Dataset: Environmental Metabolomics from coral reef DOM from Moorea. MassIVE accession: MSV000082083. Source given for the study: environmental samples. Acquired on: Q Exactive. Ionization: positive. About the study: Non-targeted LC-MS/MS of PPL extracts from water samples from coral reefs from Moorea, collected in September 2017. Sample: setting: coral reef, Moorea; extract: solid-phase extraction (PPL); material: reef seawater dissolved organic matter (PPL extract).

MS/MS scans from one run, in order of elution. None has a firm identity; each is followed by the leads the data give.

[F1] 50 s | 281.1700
Abundant [> 30 %]: [204.087 [C8H14NO5+ loss of C3H11NO] 126.055 [C6H8NO2+] 186.076 [C8H12NO4+ loss of C3H13NO2] 138.055 [C7H8NO2+] 144.066 [C6H10NO3+] 183.042]
Less abundant [10–30 %]: [199.055 236.113 [C9H18NO6+ loss of C2H7N] 84.081 [C5H10N+] 168.066 [C8H10NO3+]]
ID: C11H25N2O6+; most likely C11H21NO6 as [M+NH4]+. No structure assigned. Class: Organooxygen compounds.
Structure candidates for C11H21NO6 [M+NH4]+, most likely first: CC(=O)NC1C(OC(C)C)OC(CO)C(O)C1O 41%; CCCOC1OC(CO)C(O)C(O)C1NC(C)=O 26%; none of these 33%

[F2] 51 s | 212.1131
Abundant [> 30 %]: [85.029 [C4H5O2+] 163.060 [C6H11O5+ loss of CH7NO] 145.050 [C6H9O4+ loss of CH9NO2] 127.039 [C6H7O3+ loss of CH11NO3]]
Less abundant [10–30 %]: [97.029 [C5H5O2+] 91.039 [C3H7O3+]]
Low abundance [≤ 10 %]: [109.029 [C6H5O2+] 99.044 [C5H7O2+] 133.050 [C5H9O4+ loss of C2H9NO2] 115.039 [C5H7O3+ loss of C2H11NO3]]
ID: [M+NH4]+ of C7H14O6; a weak lead is Methyl beta-galactoside, COC1OC(CO)C(O)C(O)C1O or something close to it. Class: Organooxygen compounds.
Structure candidates for C7H14O6 [M+NH4]+, most likely first: Methyl beta-galactoside, COC1OC(CO)C(O)C(O)C1O 51%; 1-(5-hydroxy-4-methoxy-1,3-dioxan-2-yl)ethane-1,2-diol, COC1OC(C(O)CO)OCC1O 11%; none of these 38%

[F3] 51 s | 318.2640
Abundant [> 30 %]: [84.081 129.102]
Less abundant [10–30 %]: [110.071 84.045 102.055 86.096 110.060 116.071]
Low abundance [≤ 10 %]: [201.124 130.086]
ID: By mass alone: 130.086 C6H12NO2+, 116.071 C5H10NO2+, 110.071 C5H8N3+, 110.060 C6H8NO+, 102.055 C4H8NO2+, 86.096 C5H12N+, 84.081 C5H10N+, 84.045 C4H6NO+. Commonly read as 110.071 (histidine immonium), 84.081 (lysine or pipecolate immonium), though other structures fit.

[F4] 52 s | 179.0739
Abundant [> 30 %]: [75.044 [C3H7O2+] 179.074 [C7H15O3S+ precursor] 117.055 [C5H9O3+ loss of C2H6S]]
Low abundance [≤ 10 %]: [89.060]
ID: C7H15O3S+; most likely C7H15O3S as [M]+. No structure assigned.
Structure candidates for C7H15O3S [M]+, most likely first: (4-carboxy-3-hydroxybutyl)-dimethylsulfanium, C[S+](C)CCC(O)CC(=O)O 8%; COC(=O)CC(O)C[S+](C)C (in silico) 7%; COC(=O)C(O)CC[S+](C)C (in silico) 6%; none of these 79%

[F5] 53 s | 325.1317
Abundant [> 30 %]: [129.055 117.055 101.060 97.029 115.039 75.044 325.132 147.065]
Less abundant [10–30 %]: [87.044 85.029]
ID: Tentative formulas, best first: C13H25O7S+, score 0.85; C15H22N2O4P+, score 0.12. The first would be C13H24O7S as [M+H]+. Assuming C13H25O7S+: main product ions: 147.065 C6H11O4+, 129.055 C6H9O3+, 117.055 C5H9O3+, 115.039 C5H7O3+, 101.060 C5H9O2+, 97.029 C5H5O2+, 87.044 C4H7O2+, 85.029 C4H5O2+, 75.044 C3H7O2+.

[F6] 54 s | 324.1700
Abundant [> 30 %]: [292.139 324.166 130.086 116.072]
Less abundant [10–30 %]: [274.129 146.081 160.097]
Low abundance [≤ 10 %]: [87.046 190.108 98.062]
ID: By mass alone: 160.097 C7H14NO3+, 146.081 C6H12NO3+, 130.086 C6H12NO2+.

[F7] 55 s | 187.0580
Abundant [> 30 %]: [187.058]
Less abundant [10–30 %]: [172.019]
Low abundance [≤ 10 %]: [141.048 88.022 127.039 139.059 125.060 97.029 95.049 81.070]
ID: No confident match or formula.

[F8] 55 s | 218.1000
Abundant [> 30 %]: [138.055 [C7H8NO2+ loss of C2H8O3]]
Less abundant [10–30 %]: [218.099 126.055 [C6H8NO2+ loss of C3H8O3] 85.029 [C4H5O2+] 141.055 [C7H9O3+ loss of C2H7NO2] 158.081 [C7H12NO3+ loss of C2H4O2] 168.066 [C8H10NO3+ loss of CH6O2] 84.045 [C4H6NO+] 96.044 [C5H6NO+] 98.060 [C5H8NO+]]
ID: C9H16NO5+; most likely C9H15NO5 as [M+H]+. No structure assigned.

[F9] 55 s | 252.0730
Abundant [> 30 %]: [252.073 [C9H10N5O4+ precursor] 136.062 [C5H6N5+ protonated adenine] 162.078 [C7H8N5+ loss of C2H2O4] 192.052 [C7H6N5O2+ (piece *C(Nc1ncnc2[nH]cnc12)C(=O)O)]]
Less abundant [10–30 %]: [234.062 [C9H8N5O3+ loss of H2O] 206.068 [C8H8N5O2+ loss of CH2O2] 188.057 [C8H6N5O+ loss of CH2O2 + H2O] 127.039 [C6H7O3+]]
Low abundance [≤ 10 %]: [148.062 [C6H6N5+] 84.081]
ID: Likely 2-(9H-purin-6-ylamino)butanedioic acid, O=C(O)CC(Nc1ncnc2[nH]cnc12)C(=O)O (C9H9N5O4, [M+H]+).
Structure candidates for C9H9N5O4 [M+H]+, most likely first: 2-(9H-purin-6-ylamino)butanedioic acid, O=C(O)CC(Nc1ncnc2[nH]cnc12)C(=O)O 72%; none of these 28%

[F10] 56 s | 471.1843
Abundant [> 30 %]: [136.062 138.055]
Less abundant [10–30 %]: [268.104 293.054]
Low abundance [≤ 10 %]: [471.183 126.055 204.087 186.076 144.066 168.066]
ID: Losses from the precursor: C8H13NO5 to 268.104. By mass alone: 168.066 C8H10NO3+, 144.066 C6H10NO3+, 138.055 C7H8NO2+, 136.062 C5H6N5+, 126.055 C6H8NO2+. Commonly read as 136.062 (protonated adenine), though other structures fit. Tentative formulas, best first: C19H31N6O4S2+, score 0.09; C18H27N6O9+, score 0.09.

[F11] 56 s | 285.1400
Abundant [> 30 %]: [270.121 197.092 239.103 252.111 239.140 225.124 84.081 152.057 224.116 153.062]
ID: By mass alone: 84.081 C5H10N+. Commonly read as 84.081 (lysine or pipecolate immonium), though other structures fit.

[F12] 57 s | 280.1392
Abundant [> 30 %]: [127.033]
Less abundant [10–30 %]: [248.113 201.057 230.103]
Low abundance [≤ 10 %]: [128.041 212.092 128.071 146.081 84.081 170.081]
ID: Ion formula C11H22NO7+; adduct and structure open. A better scan would help confirm this. Much of the strong signal is not assigned to this ion.

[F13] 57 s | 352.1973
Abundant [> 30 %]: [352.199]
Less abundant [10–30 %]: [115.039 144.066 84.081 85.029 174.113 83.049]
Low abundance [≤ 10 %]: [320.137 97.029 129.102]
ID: Tentative formulas, best first: C15H30NO8+, score 0.66. Assuming C15H30NO8+: fragment formulas: 174.113 C8H16NO3+, 115.039 C5H7O3+, 97.029 C5H5O2+, 85.029 C4H5O2+, 83.049 C5H7O+.

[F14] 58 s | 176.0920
Abundant [> 30 %]: [84.045 [C4H6NO+ loss of C3H8O3] 116.071 [C5H10NO2+ loss of C2H4O2] 144.066 [C6H10NO3+ loss of CH4O]]
Less abundant [10–30 %]: [159.065 [C7H11O4+ loss of NH3] 158.081 [C7H12NO3+ loss of H2O] 144.102]
Low abundance [≤ 10 %]: [176.092 [C7H14NO4+ precursor] 98.060 [C5H8NO+ loss of C2H6O3] 125.003 127.039]
ID: Tentatively dimethyl 2-aminopentanedioate, COC(=O)CCC(N)C(=O)OC (C7H13NO4, [M+H]+).
Structure candidates for C7H13NO4 [M+H]+, most likely first: dimethyl 2-aminopentanedioate, COC(=O)CCC(N)C(=O)OC 70%; none of these 30%

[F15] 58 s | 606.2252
Abundant [> 30 %]: [159.065 [C7H11O4+] 113.060 [C6H9O2+] 81.034 [C5H5O+] 99.044 [C5H7O2+] 149.045 [C5H9O5+] 97.028 [C5H5O2+]]
Less abundant [10–30 %]: [127.039 [C6H7O3+] 145.050 [C6H9O4+] 115.039 [C5H7O3+] 85.029 [C4H5O2+]]
ID: C22H40NO18+; most likely C22H36O18 as [M+NH4]+. No structure assigned.

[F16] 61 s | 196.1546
Abundant [> 30 %]: [87.044 [C4H7O2+]]
Less abundant [10–30 %]: [147.065 129.055 75.044 [C3H7O2+] 85.029 [C4H5O2+] 173.022 115.039 136.076 101.060 [C5H9O2+ loss of C3H13NO2]]
Low abundance [≤ 10 %]: [89.060 [C4H9O2+]]
ID: C8H22NO4+; most likely C8H18O4 as [M+NH4]+. No structure assigned.

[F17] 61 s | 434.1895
Abundant [> 30 %]: [434.190 [C17H32N5O4S2+ precursor]]
Less abundant [10–30 %]: [169.097 [C8H13N2O2+] 201.069 323.157 [C12H27N4O2S2+] 127.087 [C6H11N2O+]]
Low abundance [≤ 10 %]: [416.179 [C17H30N5O3S2+ loss of H2O] 306.130 [C12H24N3O2S2+] 392.179 [C15H30N5O3S2+ loss of C2H2O] 257.197 [C12H25N4O2+] 240.171 [C12H22N3O2+]]
ID: C17H32N5O4S2+; most likely C17H31N5O4S2 as [M+H]+. No structure assigned. Class: Carboxylic acids and derivatives.

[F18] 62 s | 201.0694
Abundant [> 30 %]: [201.070 [C8H13N2O2S+ precursor]]
Less abundant [10–30 %]: [127.016 186.046 [C7H10N2O2S+•]]
Low abundance [≤ 10 %]: [168.035 [C7H8N2OS+•] 142.056 141.102 [C7H13N2O+ loss of COS] 84.081 [C5H10N+] 141.047 139.076 [C8H11O2+ loss of H2N2S] 84.045 [C4H6NO+]]
ID: C8H13N2O2S+; most likely C8H12N2O2S as [M+H]+. No structure assigned. A better scan would help confirm this.

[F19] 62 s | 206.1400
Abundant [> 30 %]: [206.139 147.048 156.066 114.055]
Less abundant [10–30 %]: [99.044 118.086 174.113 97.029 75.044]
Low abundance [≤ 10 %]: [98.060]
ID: Ion formula C9H20NO4+; adduct and structure open.

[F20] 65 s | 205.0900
Abundant [> 30 %]: [111.044 [C6H7O2+ loss of C3H10OS] 115.039 [C5H7O3+ loss of C4H10S] 205.088 [C9H17O3S+ precursor] 143.070 [C7H11O3+ loss of C2H6S] 83.049 [C5H7O+] 113.060 [C6H9O2+ loss of C3H8OS]]
Less abundant [10–30 %]: [87.044 [C4H7O2+] 115.075 [C6H11O2+ loss of C3H6OS] 85.029 [C4H5O2+] 99.044 [C5H7O2+]]
ID: Ion formula probably C9H17O3S+.
Structure candidates for C9H17O3S [M]+, most likely first: COC(=O)CCC(=O)CC[S+](C)C (in silico) 14%; none of these 86%

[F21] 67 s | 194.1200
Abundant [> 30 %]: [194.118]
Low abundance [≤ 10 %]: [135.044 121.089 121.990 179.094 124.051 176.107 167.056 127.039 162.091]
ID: Unknown.

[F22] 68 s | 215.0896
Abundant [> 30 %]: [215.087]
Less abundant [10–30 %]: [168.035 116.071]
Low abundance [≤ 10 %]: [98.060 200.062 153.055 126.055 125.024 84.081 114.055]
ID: By mass alone: 98.060 C5H8NO+, 84.081 C5H10N+. Commonly read as 84.081 (lysine or pipecolate immonium), though other structures fit.

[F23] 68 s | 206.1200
Abundant [> 30 %]: [206.118 [C12H16NO2+ precursor]]
Less abundant [10–30 %]: [147.048 99.044 [C5H7O2+] 174.113]
Low abundance [≤ 10 %]: [118.086 [C5H12NO2+ loss of C7H4] 156.066 114.055 [C5H8NO2+ loss of C7H8] 97.065 [C6H9O+] 132.102 88.076 [C4H10NO+]]
ID: C12H16NO2+; most likely C12H15NO2 as [M+H]+. No structure assigned.

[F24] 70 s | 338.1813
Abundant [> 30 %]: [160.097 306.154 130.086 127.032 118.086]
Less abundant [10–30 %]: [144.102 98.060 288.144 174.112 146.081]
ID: Losses from the precursor: CH4O to 306.154. Tentative formulas, best first: C14H28NO8+, score 0.87. Assuming C14H28NO8+: main product ions: 306.154 C13H24NO7+, 288.144 C13H22NO6+, 174.112 C8H16NO3+, 160.097 C7H14NO3+.

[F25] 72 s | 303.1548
Abundant [> 30 %]: [303.155 [C13H23N2O6+ precursor]]
Less abundant [10–30 %]: [127.032 88.022]
Low abundance [≤ 10 %]: [227.139 [C11H19N2O3+ loss of C2H4O3] 245.113 [C10H17N2O5+ loss of C3H6O] 110.071 172.084 129.066 [C5H9N2O2+] 214.065 212.116 [C10H16N2O3+•]]
ID: Ion formula probably C13H23N2O6+. A better scan would help confirm this.
Structure candidates for C13H22N2O6 [M+H]+, most likely first: COC1=C(NCCO)CC(O)(CO)CC1=[N+](C)CC(=O)[O-] 6%; Palythinol, COC1=C(NC(C)CO)CC(O)(CO)CC1=NCC(=O)O 5%; none of these 89%

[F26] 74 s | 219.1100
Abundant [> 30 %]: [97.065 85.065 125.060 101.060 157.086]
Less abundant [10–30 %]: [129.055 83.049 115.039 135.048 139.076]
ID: By mass alone: 157.086 C8H13O3+, 139.076 C8H11O2+, 125.060 C7H9O2+, 101.060 C5H9O2+, 97.065 C6H9O+, 85.065 C5H9O+, 83.049 C5H7O+.

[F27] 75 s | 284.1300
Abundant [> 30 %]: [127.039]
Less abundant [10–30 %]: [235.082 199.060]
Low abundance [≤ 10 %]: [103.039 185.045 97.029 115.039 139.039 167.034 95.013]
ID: By mass alone: 139.039 C7H7O3+, 127.039 C6H7O3+, 115.039 C5H7O3+, 103.039 C4H7O3+, 97.029 C5H5O2+.

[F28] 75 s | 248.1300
Abundant [> 30 %]: [248.128 [C14H18NO3+ precursor]]
Less abundant [10–30 %]: [138.055 [C7H8NO2+]]
Low abundance [≤ 10 %]: [198.076 156.066 [C7H10NO3+ loss of C7H8] 216.087 126.055 [C6H8NO2+] 230.119 114.091 [C6H12NO+] 198.112 [C10H16NO3+ loss of C4H2] 96.045 [C5H6NO+]]
ID: C14H18NO3+; most likely C14H17NO3 as [M+H]+. No structure assigned.

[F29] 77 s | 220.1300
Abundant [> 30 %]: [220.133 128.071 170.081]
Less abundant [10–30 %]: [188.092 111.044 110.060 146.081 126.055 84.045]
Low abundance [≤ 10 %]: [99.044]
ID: Tentative formulas, best first: C8H18N3O4+, score 0.62. The first would be C8H17N3O4 as [M+H]+. Assuming C8H18N3O4+: fragment formulas: 146.081 C6H12NO3+, 128.071 C6H10NO2+, 126.055 C6H8NO2+, 111.044 C6H7O2+, 110.060 C6H8NO+, 99.044 C5H7O2+, 84.045 C4H6NO+.

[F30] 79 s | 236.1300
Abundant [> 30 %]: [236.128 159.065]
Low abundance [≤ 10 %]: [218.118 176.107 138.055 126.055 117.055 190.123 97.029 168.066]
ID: Ion formula probably C13H18NO3+.

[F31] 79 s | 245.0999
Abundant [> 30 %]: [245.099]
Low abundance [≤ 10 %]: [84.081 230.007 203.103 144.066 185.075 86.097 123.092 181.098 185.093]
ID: By mass alone: 123.092 C7H11N2+, 86.097 C5H12N+, 84.081 C5H10N+. Commonly read as 86.097 (leucine or isoleucine immonium), 84.081 (lysine or pipecolate immonium), though other structures fit.

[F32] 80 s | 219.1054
Abundant [> 30 %]: [219.104 [C10H19O3S+ precursor] 97.065 [C6H9O+] 101.060 [C5H9O2+] 125.060 [C7H9O2+ loss of C3H10OS] 85.065 [C5H9O+]]
Less abundant [10–30 %]: [129.055 [C6H9O3+ loss of C4H10S] 157.086 [C8H13O3+ loss of C2H6S] 83.049 [C5H7O+] 135.047 [C5H11O2S+ loss of C5H8O] 115.039 [C5H7O3+]]
ID: Ion formula probably C10H19O3S+. A better scan would help confirm this.

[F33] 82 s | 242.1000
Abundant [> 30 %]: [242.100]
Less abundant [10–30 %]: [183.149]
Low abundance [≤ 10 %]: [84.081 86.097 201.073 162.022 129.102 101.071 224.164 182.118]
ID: Ion formula probably C9H17NNaO5+. A better scan would help confirm this.

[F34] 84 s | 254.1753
Abundant [> 30 %]: [254.175 [C14H24NO3+ precursor]]
Less abundant [10–30 %]: [127.039 [C6H7O3+]]
Low abundance [≤ 10 %]: [155.034 169.050 205.071 87.044 [C4H7O2+] 187.060 85.029 [C4H5O2+] 99.044 [C5H7O2+] 84.081 [C5H10N+]]
ID: Ion formula probably C14H24NO3+.
